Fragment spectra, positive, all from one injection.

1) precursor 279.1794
dominant (over 50%) | 59.0490 [C3H7O+] / 87.0437 [C4H7O2+] / 149.0229
major (20 to 50%) | 57.0697 [C4H9+] / 74.0962 / 101.0594 [C5H9O2+]
minor (5 to 20%) | 71.0853 [C5H11+] / 85.1008 [C6H13+] / 89.0595 [C4H9O2+] / 107.0698 [C4H11O3+]
Composition C13H27O6+; not identified further. Estimated probability 0.91. tR 22.0 min.

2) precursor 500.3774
dominant (over 50%) | 59.0489 [C3H7O+] / 99.0800 [C6H11O+]
major (20 to 50%) | 85.0645 [C5H9O+] / 89.0593 [C4H9O2+] / 117.0906 [C6H13O2+] / 157.1218 [C9H17O2+]
minor (5 to 20%) | 81.0695 [C6H9+] / 143.1062 [C8H15O2+] / 155.1062 [C9H15O2+] / 215.1636 [C12H23O3+]
Tentatively PPG (8), CC(O)COC(C)COC(C)COC(C)COC(C)COC(C)COC(C)COC(C)CO or a related isomer (C24H50O9, [M+NH4]+). Estimated probability 0.55. tR 22.1 min.

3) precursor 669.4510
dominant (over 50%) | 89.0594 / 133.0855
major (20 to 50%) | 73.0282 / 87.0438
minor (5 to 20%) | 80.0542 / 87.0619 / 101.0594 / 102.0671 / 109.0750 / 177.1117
Fragments with one fitting formula: 101.0594 C5H9O2+, 89.0594 C4H9O2+, 87.0438 C4H7O2+, 73.0282 C3H5O2+. Possible markers: 89.0594 (polyethylene glycol unit). Ranked ion formulas (unconfirmed): C35H66NaO10+ (77% of fragment height). tR 22.1 min.

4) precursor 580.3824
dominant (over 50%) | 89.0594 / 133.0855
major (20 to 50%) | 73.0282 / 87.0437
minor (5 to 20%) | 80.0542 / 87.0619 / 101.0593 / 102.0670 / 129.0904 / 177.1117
Ranked ion formulas (unconfirmed): C32H54NO8+ (77% of fragment height). Assuming C32H54NO8+: fragments: 129.0904 C7H13O2+, 101.0593 C5H9O2+, 87.0437 C4H7O2+, 73.0282 C3H5O2+. tR 22.3 min.

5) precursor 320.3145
dominant (over 50%) | 89.0594
major (20 to 50%) | 57.0697 [C4H9+] / 71.0853 [C5H11+] / 85.1008 [C6H13+]
minor (5 to 20%) | 90.0627 / 101.0593 [C5H9O2+] / 107.0698 [C4H11O3+] / 133.0855 / 151.0961 / 171.1374 [C10H19O2+]
Tentative composition C18H42NO3+. Estimated probability 0.70. tR 22.1 min.
Chance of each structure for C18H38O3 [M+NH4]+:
- 0.23 2-(2-tetradecoxyethoxy)ethanol, CCCCCCCCCCCCCCOCCOCCO
- 0.77 something else

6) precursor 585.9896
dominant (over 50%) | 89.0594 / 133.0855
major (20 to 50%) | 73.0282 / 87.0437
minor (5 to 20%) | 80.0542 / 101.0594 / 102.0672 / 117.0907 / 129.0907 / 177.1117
Fragments with one fitting formula: 129.0907 C7H13O2+, 117.0907 C6H13O2+, 101.0594 C5H9O2+, 89.0594 C4H9O2+, 87.0437 C4H7O2+, 73.0282 C3H5O2+. Possible markers: 89.0594 (polyethylene glycol unit). tR 22.3 min.

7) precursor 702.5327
dominant (over 50%) | 89.0594 [C4H9O2+] / 133.0855
major (20 to 50%) | 87.0437 [C4H7O2+] / 99.0801 [C6H11O+] / 117.0906 [C6H13O2+]
minor (5 to 20%) | 85.0645 [C5H9O+] / 101.0593 [C5H9O2+] / 102.0671 / 157.1220 [C9H17O2+] / 177.1116 [C8H17O4+]
C35H76NO12+; most likely C35H72O12 as [M+NH4]+. No structure assigned. Estimated probability 0.78. tR 22.2 min.

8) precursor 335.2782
dominant (over 50%) | 89.0593
major (20 to 50%) | 57.0697 [C4H9+] / 71.0853 [C5H11+] / 85.1008 [C6H13+] / 133.0854 / 151.0960 [C6H15O4+]
minor (5 to 20%) | 59.0489 [C3H7O+] / 73.0281 [C3H5O2+] / 87.0436 [C4H7O2+] / 107.0697 [C4H11O3+]
Tentatively 2-[2-[2-(2-decoxyethoxy)ethoxy]ethoxy]ethanol, CCCCCCCCCCOCCOCCOCCOCCO or a related isomer (C18H38O5, [M+H]+). Estimated probability 0.68. tR 22.1 min.
Chance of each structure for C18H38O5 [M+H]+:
- 0.68 2-[2-[2-(2-decoxyethoxy)ethoxy]ethoxy]ethanol, CCCCCCCCCCOCCOCCOCCOCCO
- 0.32 something else

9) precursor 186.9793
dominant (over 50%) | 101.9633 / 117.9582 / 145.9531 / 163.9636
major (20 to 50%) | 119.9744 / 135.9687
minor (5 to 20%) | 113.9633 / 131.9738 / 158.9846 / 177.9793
Likely inorganic or metal-containing ion. Estimated probability 0.80. tR 22.1 min.

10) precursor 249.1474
dominant (over 50%) | 59.0489 [C3H7O+] / 115.0750 [C6H11O2+] / 161.0956 [C11H13O+ loss of C4H8O2] / 221.0463 / 226.9220 / 249.1475 [C15H21O3+ precursor]
major (20 to 50%) | 57.0696 [C4H9+] / 101.0592 [C5H9O2+] / 193.1215 [C12H17O2+ loss of C3H4O] / 231.1370 [C15H19O2+ loss of H2O]
C15H21O3+; most likely C15H20O3 as [M+H]+. No structure assigned. Estimated probability 0.90. tR 22.2 min.

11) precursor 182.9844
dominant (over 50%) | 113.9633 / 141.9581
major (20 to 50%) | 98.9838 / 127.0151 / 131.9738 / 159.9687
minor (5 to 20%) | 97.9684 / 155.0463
Probably not a sample metabolite as such: iron adduct ion, FeC5H7N2O2+. Estimated probability 0.93. tR 22.0 min.

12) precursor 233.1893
dominant (over 50%) | 101.0593 / 179.1425 [C12H19O+ loss of C4H6] / 217.1581 [C15H21O+ loss of CH4]
major (20 to 50%) | 57.0697 [C4H9+] / 113.9632 / 147.1163 [C11H15+ loss of C5H10O] / 158.9972 / 162.9557 / 189.1633 [C14H21+ loss of C2H4O] / 219.0468
Tentative composition C16H25O+. Estimated probability 0.88. tR 22.2 min.

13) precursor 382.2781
dominant (over 50%) | 87.0437 [C4H7O2+]
minor (5 to 20%) | 59.0489 [C3H7O+] / 89.0593 [C4H9O2+] / 101.0592 [C5H9O2+] / 117.0905 [C6H13O2+] / 171.1373 [C10H19O2+]
trace (up to 5%) | 250.1113 / 364.2438
C18H40NO7+; most likely C18H36O7 as [M+NH4]+. No structure assigned. Estimated probability 0.87. tR 22.2 min.

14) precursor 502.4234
dominant (over 50%) | 59.0489 [C3H7O+] / 89.0593
major (20 to 50%) | 69.0696 [C5H9+] / 73.0281 [C3H5O2+] / 81.0696 [C6H9+] / 87.0438 [C4H7O2+] / 99.0801 [C6H11O+] / 117.0905 [C6H13O2+] / 133.0855 / 157.1216 [C9H17O2+]
C32H56NO3+; most likely C32H52O3 as [M+NH4]+. No structure assigned. A better scan would help confirm this. Estimated probability 0.85. tR 22.1 min.

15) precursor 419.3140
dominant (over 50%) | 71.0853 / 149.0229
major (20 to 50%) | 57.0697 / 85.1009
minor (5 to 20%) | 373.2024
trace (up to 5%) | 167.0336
Ranked ion formulas (unconfirmed): C26H43O4+ (78% of fragment height). Assuming C26H43O4+: fragment formulas: 167.0336 C8H7O4+, 149.0229 C8H5O3+, 85.1009 C6H13+, 71.0853 C5H11+, 57.0697 C4H9+. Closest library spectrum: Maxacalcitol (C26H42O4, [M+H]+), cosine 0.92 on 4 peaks; too weak to name it. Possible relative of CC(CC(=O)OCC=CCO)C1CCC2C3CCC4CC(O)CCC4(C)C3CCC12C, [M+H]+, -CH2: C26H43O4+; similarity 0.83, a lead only. tR 22.1 min.

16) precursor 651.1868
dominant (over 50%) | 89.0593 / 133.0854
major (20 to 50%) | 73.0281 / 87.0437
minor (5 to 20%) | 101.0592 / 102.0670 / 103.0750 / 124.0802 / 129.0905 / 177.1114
Ranked ion formulas (unconfirmed): C28H36NaO16+ (79% of fragment height). If right, neutral C28H36O16, [M+Na]+. Assuming C28H36NaO16+: fragments: 177.1114 C8H17O4+, 129.0905 C7H13O2+, 103.0750 C5H11O2+, 101.0592 C5H9O2+, 89.0593 C4H9O2+, 87.0437 C4H7O2+, 73.0281 C3H5O2+. tR 22.1 min.

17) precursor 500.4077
dominant (over 50%) | 59.0489 [C3H7O+] / 89.0594
major (20 to 50%) | 69.0695 [C5H9+] / 73.0281 [C3H5O2+] / 81.0696 [C6H9+] / 87.0437 [C4H7O2+] / 99.0802 [C6H11O+] / 109.1007 [C8H13+] / 119.0852 [C9H11+] / 133.0855
C32H54NO3+; most likely C32H50O3 as [M+NH4]+. No structure assigned. Estimated probability 0.85. tR 22.1 min.

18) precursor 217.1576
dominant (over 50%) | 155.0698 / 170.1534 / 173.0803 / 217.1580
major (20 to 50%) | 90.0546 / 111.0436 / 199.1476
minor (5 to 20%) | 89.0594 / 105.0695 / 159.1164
Tentative composition C15H21O+. Much of the strong signal is not assigned to this ion. tR 22.1 min.

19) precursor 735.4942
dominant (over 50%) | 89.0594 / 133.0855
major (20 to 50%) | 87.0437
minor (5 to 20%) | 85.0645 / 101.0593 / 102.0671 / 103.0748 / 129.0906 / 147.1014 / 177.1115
Fragments with one fitting formula: 147.1014 C7H15O3+, 129.0906 C7H13O2+, 103.0748 C5H11O2+, 101.0593 C5H9O2+, 89.0594 C4H9O2+, 87.0437 C4H7O2+, 85.0645 C5H9O+. Possible markers: 89.0594 (polyethylene glycol unit). tR 22.1 min.

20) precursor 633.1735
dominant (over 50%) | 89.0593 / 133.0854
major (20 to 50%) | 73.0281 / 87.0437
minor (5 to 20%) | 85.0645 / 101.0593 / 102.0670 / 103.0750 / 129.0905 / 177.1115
Ranked ion formulas (unconfirmed): C37H29O10+ (82% of fragment height). If right, neutral C37H28O10, [M+H]+. Assuming C37H29O10+: fragment formulas: 129.0905 C7H13O2+, 103.0750 C5H11O2+, 101.0593 C5H9O2+, 87.0437 C4H7O2+, 85.0645 C5H9O+, 73.0281 C3H5O2+. tR 22.2 min.

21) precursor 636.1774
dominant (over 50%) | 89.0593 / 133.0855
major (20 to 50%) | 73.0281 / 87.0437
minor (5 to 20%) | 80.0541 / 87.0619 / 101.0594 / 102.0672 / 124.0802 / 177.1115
Fragments with one fitting formula: 101.0594 C5H9O2+, 89.0593 C4H9O2+, 87.0437 C4H7O2+, 73.0281 C3H5O2+. Possible markers: 89.0593 (polyethylene glycol unit). Ranked ion formulas (unconfirmed): C29H31N3NaO12+ (80% of fragment height); C35H30N3O7S+ (84% of fragment height). tR 22.1 min.

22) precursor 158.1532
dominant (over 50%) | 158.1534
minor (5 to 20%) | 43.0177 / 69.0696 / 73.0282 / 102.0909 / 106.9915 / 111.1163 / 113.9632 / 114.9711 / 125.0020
C9H20NO+; most likely C9H19NO as [M+H]+. No structure assigned. tR 22.2 min.

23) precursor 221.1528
dominant (over 50%) | 144.9817 / 221.1530 [C14H21O2+ precursor]
major (20 to 50%) | 57.0697 [C4H9+] / 59.0490 [C3H7O+] / 87.0437 [C4H7O2+] / 111.0800 [C7H11O+] / 137.0957 [C9H13O+ loss of C5H8O] / 145.9657 / 175.1477 [C13H19+ loss of CH2O2] / 193.1582 [C13H21O+ loss of CO]
C14H21O2+; most likely C14H20O2 as [M+H]+. No structure assigned. Estimated probability 0.90. tR 22.0 min.

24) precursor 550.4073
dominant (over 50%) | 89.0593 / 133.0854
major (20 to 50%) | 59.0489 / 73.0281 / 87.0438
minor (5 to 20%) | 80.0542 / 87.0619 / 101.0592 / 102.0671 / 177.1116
Fragments with one fitting formula: 101.0592 C5H9O2+, 89.0593 C4H9O2+, 87.0438 C4H7O2+, 73.0281 C3H5O2+, 59.0489 C3H7O+. Possible markers: 89.0593 (polyethylene glycol unit). tR 22.1 min.

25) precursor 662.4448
dominant (over 50%) | 89.0593 [C4H9O2+] / 133.0854
major (20 to 50%) | 73.0281 [C3H5O2+] / 87.0437 [C4H7O2+]
minor (5 to 20%) | 101.0593 [C5H9O2+] / 102.0670 / 103.0749 [C5H11O2+] / 129.0905 [C7H13O2+] / 147.1010 [C7H15O3+] / 177.1115 [C8H17O4+]
Tentative composition C34H64NO11+. The call may need more than this one scan. Estimated probability 0.73. tR 22.1 min.
Chance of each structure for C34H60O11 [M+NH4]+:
- 0.35 CCCCCCCCCc1ccc(OCCOCCOCCOCCOCCOCCOCCOCCOCCC(=O)O)cc1
- 0.03 CCCCCCCCCc1ccc(OCCOCCOCCOCCOCCOCCOCCOCCOCC(=O)OC)cc1
- 0.62 something else

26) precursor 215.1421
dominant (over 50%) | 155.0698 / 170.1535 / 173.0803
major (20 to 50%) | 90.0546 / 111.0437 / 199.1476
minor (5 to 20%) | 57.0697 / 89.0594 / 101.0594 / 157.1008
Fragments with one fitting formula: 157.1008 C12H13+, 57.0697 C4H9+. tR 22.1 min.

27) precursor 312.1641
dominant (over 50%) | 73.0282 [C3H5O2+]
major (20 to 50%) | 89.0594 [C4H9O2+] / 133.0855 / 239.1484 [C10H23O6+ loss of C2H3NO2] / 248.9001
minor (5 to 20%) | 59.0490 [C3H7O+] / 91.0539 [C7H7+] / 151.0961 [C6H15O4+] / 177.1116 [C8H17O4+] / 230.8894
C12H26NO8+; most likely C12H22O8 as [M+NH4]+. No structure assigned. Estimated probability 0.77. tR 22.2 min.
Chance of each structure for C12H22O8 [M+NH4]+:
- 0.14 O=COCCOCCOCCOCCOCCOC=O (in silico)
- 0.07 O=C(O)CCOCCOCCOCCOCCC(=O)O
- 0.79 something else

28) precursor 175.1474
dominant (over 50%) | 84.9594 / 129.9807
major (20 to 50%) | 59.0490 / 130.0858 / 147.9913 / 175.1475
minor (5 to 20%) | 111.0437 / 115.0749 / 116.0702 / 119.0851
Tentative composition C13H19+. The call may need more than this one scan. Much of the strong signal is not assigned to this ion. tR 22.2 min.

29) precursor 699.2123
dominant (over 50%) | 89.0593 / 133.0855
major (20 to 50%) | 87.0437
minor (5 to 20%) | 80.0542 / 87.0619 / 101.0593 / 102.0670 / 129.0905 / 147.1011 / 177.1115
Fragments with one fitting formula: 147.1011 C7H15O3+, 129.0905 C7H13O2+, 101.0593 C5H9O2+, 89.0593 C4H9O2+, 87.0437 C4H7O2+. Possible markers: 89.0593 (polyethylene glycol unit). Ranked ion formulas (unconfirmed): C31H39O18+ (78% of fragment height). tR 22.1 min.

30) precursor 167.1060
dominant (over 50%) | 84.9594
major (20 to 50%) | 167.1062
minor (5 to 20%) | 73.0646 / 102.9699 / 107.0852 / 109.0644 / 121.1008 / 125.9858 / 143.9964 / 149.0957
C10H15O2+; most likely C10H14O2 as [M+H]+. No structure assigned. Much of the strong signal is not assigned to this ion. tR 22.2 min.

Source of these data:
Sample origin: Archangium primigenium
Acquired on: Orbitrap Fusion
Sample metadata: method: Orbitrap Fusion
Project: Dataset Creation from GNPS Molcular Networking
Keywords: Archangium
